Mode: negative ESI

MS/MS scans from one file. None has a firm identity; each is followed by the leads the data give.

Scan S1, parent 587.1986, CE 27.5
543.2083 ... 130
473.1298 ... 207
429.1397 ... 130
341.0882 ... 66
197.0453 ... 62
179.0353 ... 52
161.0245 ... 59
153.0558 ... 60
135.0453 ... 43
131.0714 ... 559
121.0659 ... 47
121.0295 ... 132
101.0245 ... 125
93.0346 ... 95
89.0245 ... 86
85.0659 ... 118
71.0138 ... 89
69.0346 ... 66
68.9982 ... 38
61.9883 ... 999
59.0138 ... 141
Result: Ion formula probably C26H35O15-.
Assigned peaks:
- 59.0138 C2H3O2-
- 69.0346 C4H5O-
- 71.0138 C3H3O2-
- 85.0659 C5H9O-
- 89.0245 C3H5O3-
- 93.0346 C6H5O-
- 101.0245 C4H5O3-
- 121.0295 C7H5O2-
- 121.0659 C8H9O-
- 131.0714 C6H11O3-
- 135.0453 C8H7O2-
- 153.0558 C8H9O3-
- 161.0245 C9H5O3-
- 179.0353 C9H7O4-
- 197.0453 C9H9O5-
- 341.0882 C15H17O9-
- 473.1298 C20H25O13-
- 543.2083 C25H35O13- loss of CO2

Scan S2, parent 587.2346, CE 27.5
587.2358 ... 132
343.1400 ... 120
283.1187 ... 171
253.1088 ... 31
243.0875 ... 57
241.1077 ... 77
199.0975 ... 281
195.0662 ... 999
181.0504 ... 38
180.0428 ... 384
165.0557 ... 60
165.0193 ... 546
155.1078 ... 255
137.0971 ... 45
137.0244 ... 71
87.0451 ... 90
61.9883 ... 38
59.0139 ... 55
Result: Ion formula probably C27H39O14-.
Assigned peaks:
- 59.0139 C2H3O2-
- 87.0451 C4H7O2-
- 137.0244 C7H5O3-
- 137.0971 C9H13O-
- 155.1078 C9H15O2-
- 165.0193 C8H5O4-
- 165.0557 C9H9O3-
- 180.0428 C9H8O4-•
- 195.0662 C10H11O4-
- 199.0975 C10H15O4-
- 241.1077 C12H17O5-
- 243.0875 C11H15O6-
- 283.1187 C14H19O6-
- 343.1400 C16H23O8-
- 587.2358 precursor

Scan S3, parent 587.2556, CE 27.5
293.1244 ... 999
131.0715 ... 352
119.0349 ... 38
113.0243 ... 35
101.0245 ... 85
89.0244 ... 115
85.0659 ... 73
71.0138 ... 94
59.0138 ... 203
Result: The ion at 293.1244 would be the monomer if this is a proton-bound dimer. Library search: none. No formula scored well. By mass alone: 131.0715 C6H11O3-, 101.0245 C4H5O3-, 89.0244 C3H5O3-, 85.0659 C5H9O-, 71.0138 C3H3O2-, 59.0138 C2H3O2-.
